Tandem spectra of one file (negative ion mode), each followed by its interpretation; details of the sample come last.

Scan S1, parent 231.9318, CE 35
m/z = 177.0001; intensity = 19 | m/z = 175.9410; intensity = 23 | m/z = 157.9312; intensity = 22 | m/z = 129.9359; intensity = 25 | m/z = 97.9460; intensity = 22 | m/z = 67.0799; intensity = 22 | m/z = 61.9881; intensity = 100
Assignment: Likely inorganic or metal-containing ion. Retention time: 424 s.

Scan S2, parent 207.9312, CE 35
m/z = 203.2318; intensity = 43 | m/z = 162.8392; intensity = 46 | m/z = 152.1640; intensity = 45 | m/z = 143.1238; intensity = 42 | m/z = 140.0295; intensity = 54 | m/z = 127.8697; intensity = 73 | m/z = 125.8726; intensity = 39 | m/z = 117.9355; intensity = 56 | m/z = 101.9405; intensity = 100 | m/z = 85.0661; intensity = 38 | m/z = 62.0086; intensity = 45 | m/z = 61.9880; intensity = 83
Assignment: Likely inorganic or metal-containing ion. Retention time: 424 s.

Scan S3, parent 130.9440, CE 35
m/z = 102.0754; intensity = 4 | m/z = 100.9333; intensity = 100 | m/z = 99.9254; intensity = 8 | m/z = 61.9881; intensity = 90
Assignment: Likely inorganic or metal-containing ion. Retention time: 424 s.

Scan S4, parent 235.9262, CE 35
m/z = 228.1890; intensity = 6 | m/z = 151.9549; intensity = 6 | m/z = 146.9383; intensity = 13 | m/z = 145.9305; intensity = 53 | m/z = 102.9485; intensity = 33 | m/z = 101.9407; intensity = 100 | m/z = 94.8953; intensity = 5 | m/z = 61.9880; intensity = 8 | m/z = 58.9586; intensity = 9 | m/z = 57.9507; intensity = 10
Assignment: Likely inorganic or metal-containing ion. Retention time: 425 s.

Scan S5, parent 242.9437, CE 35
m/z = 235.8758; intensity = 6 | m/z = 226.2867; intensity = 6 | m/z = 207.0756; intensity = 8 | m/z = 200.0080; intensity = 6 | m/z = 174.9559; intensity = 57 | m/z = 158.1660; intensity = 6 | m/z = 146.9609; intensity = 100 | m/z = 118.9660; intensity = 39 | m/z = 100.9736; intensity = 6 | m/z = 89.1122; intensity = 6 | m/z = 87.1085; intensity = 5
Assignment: Likely inorganic or metal-containing ion. This scan alone may not settle the call. Retention time: 424 s.

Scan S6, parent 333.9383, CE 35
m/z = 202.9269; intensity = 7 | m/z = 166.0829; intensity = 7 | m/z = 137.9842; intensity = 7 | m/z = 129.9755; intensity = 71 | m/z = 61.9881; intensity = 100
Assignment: Reads as salt cluster ion (C4NO7F6Na2-). Retention time: 426 s.

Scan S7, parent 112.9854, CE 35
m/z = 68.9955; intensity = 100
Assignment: Tentatively Trifluoroacetic acid, O=C(O)C(F)(F)F (C2HF3O2, [M-H]-). Retention time: 425 s.
Ranked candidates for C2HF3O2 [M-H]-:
- Trifluoroacetic acid, O=C(O)C(F)(F)F 54%
- not listed 46%
Fragment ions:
- 68.9955 CF3- (CO2 lost)

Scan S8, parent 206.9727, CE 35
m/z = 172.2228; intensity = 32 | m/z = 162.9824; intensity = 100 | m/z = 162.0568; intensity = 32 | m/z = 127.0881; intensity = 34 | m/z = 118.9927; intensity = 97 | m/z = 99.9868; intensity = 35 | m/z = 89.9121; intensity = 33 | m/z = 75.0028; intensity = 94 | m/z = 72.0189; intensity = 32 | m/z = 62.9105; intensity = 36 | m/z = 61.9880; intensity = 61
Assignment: Likely inorganic or metal-containing ion. This scan alone may not settle the call. Retention time: 424 s.

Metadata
Sample origin: Vibrio cholerae
Instrument: Thermo Fusion Orbitrap
Method: rp neg
Strain: N16961 background
Material: bacterial cells
Run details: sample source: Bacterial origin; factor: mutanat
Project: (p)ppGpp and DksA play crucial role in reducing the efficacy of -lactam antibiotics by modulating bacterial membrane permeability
